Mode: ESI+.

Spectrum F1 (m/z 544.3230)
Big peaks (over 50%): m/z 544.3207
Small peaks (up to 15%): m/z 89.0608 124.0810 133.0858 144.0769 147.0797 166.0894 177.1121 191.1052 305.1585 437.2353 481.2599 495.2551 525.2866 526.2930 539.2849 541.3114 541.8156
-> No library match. No formula scored well. By mass alone: 144.0769 C5H10N3O2+, 133.0858 C6H13O3+. Often a marker: 133.0858 (polyethylene glycol unit); isomers are possible. It comes off at 372 s.

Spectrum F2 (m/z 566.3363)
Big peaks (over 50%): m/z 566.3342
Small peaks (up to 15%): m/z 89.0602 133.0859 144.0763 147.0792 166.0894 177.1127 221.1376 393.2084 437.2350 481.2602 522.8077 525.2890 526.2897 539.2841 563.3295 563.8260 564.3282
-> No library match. No formula scored well. By mass alone: 133.0859 C6H13O3+, 89.0602 C4H9O2+. Often a marker: 133.0859 (polyethylene glycol unit), 89.0602 (polyethylene glycol unit); isomers are possible. It comes off at 373 s.

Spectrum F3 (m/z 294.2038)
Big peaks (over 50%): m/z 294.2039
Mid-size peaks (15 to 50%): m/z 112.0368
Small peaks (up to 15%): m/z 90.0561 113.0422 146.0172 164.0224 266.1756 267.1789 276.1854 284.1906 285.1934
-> [M+Na]+ of C15H29NO3; probably N-Dodecanoyl-N-methylglycine, CCCCCCCCCCCC(=O)N(C)CC(=O)O or a near isomer. It comes off at 375 s.

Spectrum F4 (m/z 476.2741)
Big peaks (over 50%): m/z 433.2341 [C19H39NaO7P+ (C2H5N lost)]
Mid-size peaks (15 to 50%): m/z 308.2919 [C18H39NNaO+ (C3H5O6P lost)] 313.2731 434.2358
Small peaks (up to 15%): m/z 120.9662 145.9984 [C2H6NNaO3P+] 159.1160 164.0072 176.9923 [C3H7NaO5P+] 195.0015 219.1747 [C15H23O+] 314.2790 339.2892 353.2602 415.2278 416.2259 435.2445 476.2794 [C21H44NNaO7P+ precursor]
-> A weak lead: LPE 16:0, C21H44NO7P, [M+Na]+. It comes off at 387 s.

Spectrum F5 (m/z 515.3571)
Big peaks (over 50%): m/z 121.0652 [C8H9O+] 233.1898 [C16H25O+] 277.2158 [C18H29O2+]
Mid-size peaks (15 to 50%): m/z 89.0602 133.0861 147.0806 [C10H11O+] 165.0910 [C10H13O2+] 234.1929 278.2195
Small peaks (up to 15%): m/z 93.0700 [C7H9+] 122.0686 135.0815 [C9H11O+] 149.0955 [C10H13O+] 163.1109 166.0943 177.1137 209.1165 403.2311
-> [M+H]+ of C28H50O8; best candidate, uncertain: CC(C)(C)CC(C)(C)c1ccc(OCCOCCOCCOCCOCCOCCOCCO)cc1. Class: Benzene and substituted derivatives. It comes off at 400 s.
Chance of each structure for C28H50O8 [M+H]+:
  CC(C)(C)CC(C)(C)c1ccc(OCCOCCOCCOCCOCCOCCOCCO)cc1, p=0.65
  CCCCCCCCc1ccc(OCCOCCOCCOCCOCCOCCOCCO)cc1, p=0.03
  not listed, p=0.32

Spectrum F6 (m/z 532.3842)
Big peaks (over 50%): m/z 89.0602 121.0650 [C8H9O+] 133.0860 165.0909 [C10H13O2+] 233.1900 [C16H25O+] 277.2155
Mid-size peaks (15 to 50%): m/z 147.0803 [C10H11O+] 177.1125 209.1170 [C12H17O3+] 234.1935 278.2194 403.2315 515.3562
Small peaks (up to 15%): m/z 149.0960 [C10H13O+] 163.1119 [C11H15O+] 321.2420 404.2363 516.3596
-> Ion formula C28H54NO8+; adduct and structure open. It comes off at 402 s.

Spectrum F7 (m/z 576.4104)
Big peaks (over 50%): m/z 133.0862 [C6H13O3+] 233.1900 [C16H25O+] 277.2162 [C18H29O2+]
Mid-size peaks (15 to 50%): m/z 89.0603 [C4H9O2+] 121.0651 [C8H9O+] 147.0805 [C10H11O+] 165.0910 [C10H13O2+] 177.1122 [C8H17O4+] 209.1166 278.2189 447.2578 559.3824
Small peaks (up to 15%): m/z 221.1384 [C10H21O5+] 234.1928 259.2061 [C18H27O+] 321.2424 560.3876 576.4081 [C30H58NO9+ precursor]
-> [M+NH4]+ of C30H54O9; best candidate, uncertain: Anapoe-X-114, CC(C)(C)CC(C)(C)c1ccc(OCCOCCOCCOCCOCCOCCOCCOCCO)cc1. Class: Benzene and substituted derivatives. It comes off at 403 s.
Chance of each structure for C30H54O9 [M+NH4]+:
  Anapoe-X-114, CC(C)(C)CC(C)(C)c1ccc(OCCOCCOCCOCCOCCOCCOCCOCCO)cc1, p=0.59
  not listed, p=0.41

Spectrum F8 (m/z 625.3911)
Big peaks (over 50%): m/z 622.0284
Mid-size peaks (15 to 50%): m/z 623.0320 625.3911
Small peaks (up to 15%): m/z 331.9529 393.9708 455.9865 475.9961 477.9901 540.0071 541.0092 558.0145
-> Ion formula C32H58NaO10+; adduct and structure open. Another ion of the same compound would help confirm this. Much of the strong signal is not assigned to this ion. It comes off at 409 s.

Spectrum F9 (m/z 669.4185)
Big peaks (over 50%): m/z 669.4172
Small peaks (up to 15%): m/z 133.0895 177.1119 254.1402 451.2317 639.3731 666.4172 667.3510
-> Ion formula probably C34H62NaO11+. Another ion of the same compound would help confirm this. It comes off at 411 s.

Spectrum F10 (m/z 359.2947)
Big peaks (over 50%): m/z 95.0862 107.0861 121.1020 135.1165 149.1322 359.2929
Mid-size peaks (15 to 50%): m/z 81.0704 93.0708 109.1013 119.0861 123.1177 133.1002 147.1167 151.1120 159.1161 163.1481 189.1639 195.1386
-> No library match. No formula scored well. By mass alone: 163.1481 C12H19+, 151.1120 C10H15O+, 147.1167 C11H15+, 121.1020 C9H13+, 119.0861 C9H11+, 109.1013 C8H13+, 107.0861 C8H11+, 95.0862 C7H11+, 81.0704 C6H9+. It comes off at 413 s.

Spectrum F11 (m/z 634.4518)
Big peaks (over 50%): m/z 89.0602 [C4H9O2+] 133.0863 [C6H13O3+] 177.1123 [C8H17O4+] 247.2057 [C17H27O+] 291.2314 [C19H31O2+] 557.4542
Mid-size peaks (15 to 50%): m/z 85.1009 [C6H13+] 95.0849 [C7H11+] 121.0650 [C8H9O+] 165.0912 [C10H13O2+] 191.1066 [C12H15O2+] 248.2113 279.2309 292.2336 591.4415 617.4300 631.4520 634.4496 [C33H64NO10+ precursor]
-> [M+NH4]+ of C33H60O10; best candidate, uncertain: Nonoxynol-9, CCCCCCCCCc1ccc(OCCOCCOCCOCCOCCOCCOCCOCCOCCO)cc1. Class: Phenol ethers. It comes off at 421 s.
Chance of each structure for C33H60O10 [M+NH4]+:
  Nonoxynol-9, CCCCCCCCCc1ccc(OCCOCCOCCOCCOCCOCCOCCOCCOCCO)cc1, p=0.51
  CCC(C)CCC(CC)c1ccc(OCCOCCOCCOCCOCCOCCOCCOCCOCCO)cc1, p=0.07
  CCC(C)CC(C)(CC)c1ccc(OCCOCCOCCOCCOCCOCCOCCOCCOCCO)cc1, p=0.06
  CCCCCCC(C)(C)c1ccc(OCCOCCOCCOCCOCCOCCOCCOCCOCCO)cc1, p=0.05
  not listed, p=0.31

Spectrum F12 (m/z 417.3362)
Big peaks (over 50%): m/z 137.0601 [C8H9O2+]
Small peaks (up to 15%): m/z 81.0721 138.0643 149.0986 151.0756 [C9H11O2+] 163.0721 177.0915 [C11H13O2+] 191.1083 207.1048 339.2169 357.2234 415.3207
-> Ion formula probably C27H45O3+. This scan alone may not settle the call. It comes off at 429 s.

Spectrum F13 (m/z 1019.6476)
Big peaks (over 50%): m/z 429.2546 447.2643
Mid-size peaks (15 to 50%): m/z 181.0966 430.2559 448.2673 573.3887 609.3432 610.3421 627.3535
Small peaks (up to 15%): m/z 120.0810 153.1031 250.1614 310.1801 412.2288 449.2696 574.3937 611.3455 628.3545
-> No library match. No formula scored well. By mass alone: 153.1031 C8H13N2O+, 120.0810 C8H10N+. It comes off at 455 s.

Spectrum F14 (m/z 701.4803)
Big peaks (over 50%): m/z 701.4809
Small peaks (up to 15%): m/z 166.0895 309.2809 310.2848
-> Ion formula probably C36H70NaO11+. Another ion of the same compound would help confirm this. It comes off at 497 s.

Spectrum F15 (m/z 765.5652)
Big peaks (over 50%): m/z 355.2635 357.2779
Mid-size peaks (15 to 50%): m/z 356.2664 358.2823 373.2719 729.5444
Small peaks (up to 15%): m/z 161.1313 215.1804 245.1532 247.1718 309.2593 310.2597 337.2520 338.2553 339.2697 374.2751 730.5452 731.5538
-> Ion formula probably C48H77O7+. It comes off at 507 s.

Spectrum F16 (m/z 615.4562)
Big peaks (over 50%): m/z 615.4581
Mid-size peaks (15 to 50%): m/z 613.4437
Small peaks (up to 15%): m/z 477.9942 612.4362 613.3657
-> Ion formula probably C40H64NaOS+. It comes off at 510 s.

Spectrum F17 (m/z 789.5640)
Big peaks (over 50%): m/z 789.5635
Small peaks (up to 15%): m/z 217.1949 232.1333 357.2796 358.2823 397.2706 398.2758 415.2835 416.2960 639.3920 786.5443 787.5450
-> Ion formula probably C48H78NaO7+. This scan alone may not settle the call. It comes off at 527 s.

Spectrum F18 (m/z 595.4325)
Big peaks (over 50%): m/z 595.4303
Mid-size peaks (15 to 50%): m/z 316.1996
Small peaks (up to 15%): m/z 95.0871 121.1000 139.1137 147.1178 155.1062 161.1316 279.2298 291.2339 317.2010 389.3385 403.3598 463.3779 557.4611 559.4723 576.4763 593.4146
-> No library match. No formula scored well. It comes off at 527 s.

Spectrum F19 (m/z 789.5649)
Big peaks (over 50%): m/z 789.5633 [C48H78NaO7+ precursor]
Small peaks (up to 15%): m/z 109.1021 [C8H13+] 117.0910 [C6H13O2+] 279.2322 [C18H31O2+] 357.2786 [C24H37O2+] 358.2837 397.2733 398.2755 415.2829 [C24H40NaO4+] 416.2907 [C24H41NaO4+•] 786.5291 787.4813 787.5513
-> Ion formula probably C48H78NaO7+. Class: Steroids and steroid derivatives. It comes off at 529 s.

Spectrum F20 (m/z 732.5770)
Big peaks (over 50%): m/z 414.3005 [C26H40NO3+]
Mid-size peaks (15 to 50%): m/z 339.2690 [C24H35O+] 415.3036
Small peaks (up to 15%): m/z 149.0988 158.0831 189.1284 201.1635 213.1635 215.1793 229.1991 297.2565 311.2713 321.2575 [C24H33+] 322.2656 340.2681 416.3064 597.4446 619.4263
-> Likely formula C44H77NO7 ([M+H]+, ion C44H78NO7+). It comes off at 542 s.
Chance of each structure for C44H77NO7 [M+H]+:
  CCCCCCC(O)CCCCCCCCCCC(=O)OC1CCC2(C)C(CCC3C2CC(O)C2(C)C(C(C)CCC(=O)NCC(=O)O)CCC32)C1 (in silico), p=0.16
  not listed, p=0.84

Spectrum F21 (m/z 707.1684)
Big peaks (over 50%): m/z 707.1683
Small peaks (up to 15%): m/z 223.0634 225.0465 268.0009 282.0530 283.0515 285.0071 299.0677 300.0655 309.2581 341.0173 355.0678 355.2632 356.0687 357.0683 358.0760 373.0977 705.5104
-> Likely siloxane background ion. This scan alone may not settle the call. It comes off at 559 s.

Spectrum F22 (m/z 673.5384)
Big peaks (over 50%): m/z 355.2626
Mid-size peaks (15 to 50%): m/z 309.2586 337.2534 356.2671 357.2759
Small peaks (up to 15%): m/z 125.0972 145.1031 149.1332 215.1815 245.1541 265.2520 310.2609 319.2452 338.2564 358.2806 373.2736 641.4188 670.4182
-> Likely formula C42H72O6 ([M+H]+, ion C42H73O6+). It comes off at 559 s.

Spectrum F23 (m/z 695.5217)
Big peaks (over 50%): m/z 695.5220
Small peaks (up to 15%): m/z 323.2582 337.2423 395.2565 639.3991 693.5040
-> Ion formula probably C42H72NaO6+. This scan alone may not settle the call. It comes off at 561 s.

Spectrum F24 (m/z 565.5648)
Big peaks (over 50%): m/z 282.2791 [C18H36NO+] 310.3111 [C20H40NO+]
Mid-size peaks (15 to 50%): m/z 283.2843 299.3048 309.3270 [C20H41N2+] 311.3129 327.3400
Small peaks (up to 15%): m/z 132.9870 142.9393 184.8912 281.2946 300.3114 312.3155 328.3438 565.5673 [C36H73N2O2+ precursor]
-> Ion formula probably C36H73N2O2+. The call may need more than this one scan. It comes off at 561 s.
Chance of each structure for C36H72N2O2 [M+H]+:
  N-[2-(hexadecanoylamino)ethyl]octadecanamide, CCCCCCCCCCCCCCCCCC(=O)NCCNC(=O)CCCCCCCCCCCCCCC, p=0.11
  CCCCCCCCCCCCCCCC(=O)NCCN(CC)C(=O)CCCCCCCCCCCCCCC (in silico), p=0.05
  not listed, p=0.84

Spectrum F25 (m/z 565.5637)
Big peaks (over 50%): m/z 282.2799 [C18H36NO+] 310.3102 [C20H40NO+]
Mid-size peaks (15 to 50%): m/z 281.2970 299.3068 [C18H39N2O+] 311.3149
Small peaks (up to 15%): m/z 184.8889 283.2823 300.3090 309.3282 312.3163 327.3365 328.3389 565.5706 [C36H73N2O2+ precursor]
-> [M+H]+ of C36H72N2O2; probably N-[2-(hexadecanoylamino)ethyl]octadecanamide, CCCCCCCCCCCCCCCCCC(=O)NCCNC(=O)CCCCCCCCCCCCCCC or a near isomer. It comes off at 562 s.
Chance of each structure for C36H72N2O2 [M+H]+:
  N-[2-(hexadecanoylamino)ethyl]octadecanamide, CCCCCCCCCCCCCCCCCC(=O)NCCNC(=O)CCCCCCCCCCCCCCC, p=0.73
  not listed, p=0.27

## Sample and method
Organism or sample type: Homo sapiens
Acquired on: maXis
Preparation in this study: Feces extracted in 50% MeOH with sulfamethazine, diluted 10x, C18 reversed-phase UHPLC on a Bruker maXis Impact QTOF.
Extract: 50% methanol
Clinical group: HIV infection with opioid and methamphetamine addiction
Method: C18 RP-UHPLC, Bruker maXis Impact
Treatment: with buffer
Material: feces
Study: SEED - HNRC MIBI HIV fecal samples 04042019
Tags: CMI, SEED, HIV, fecal, Human
Accession: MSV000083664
